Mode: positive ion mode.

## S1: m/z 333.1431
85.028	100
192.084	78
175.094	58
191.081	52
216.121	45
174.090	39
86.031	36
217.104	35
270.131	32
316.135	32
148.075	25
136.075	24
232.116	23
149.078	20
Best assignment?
Composition C17H21N2O5+; not identified further. This scan alone may not settle the call. Much of the strong signal is not assigned to this ion. Eluted at 12.3 min.

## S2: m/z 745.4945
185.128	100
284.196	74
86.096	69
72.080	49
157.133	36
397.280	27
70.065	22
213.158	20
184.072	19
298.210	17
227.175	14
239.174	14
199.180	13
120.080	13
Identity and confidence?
By mass alone: 157.133 C8H17N2O+, 86.096 C5H12N+, 72.080 C4H10N+. Eluted at 12.3 min.

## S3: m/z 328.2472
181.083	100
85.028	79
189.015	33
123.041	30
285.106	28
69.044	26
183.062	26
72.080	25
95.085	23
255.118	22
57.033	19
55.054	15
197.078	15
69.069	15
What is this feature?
Ion formula probably C18H34NO4+. Much of the strong signal is not assigned to this ion. Eluted at 12.4 min.

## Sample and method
Source: Homo sapiens
Acquired on: Orbitrap Fusion Lumos
This injection: group: suite 3 material C; material: plasma (NIST RM 8231 suite); extract: cold ethanol protein precipitation; method: C18 HSS T3, positive mode
Project: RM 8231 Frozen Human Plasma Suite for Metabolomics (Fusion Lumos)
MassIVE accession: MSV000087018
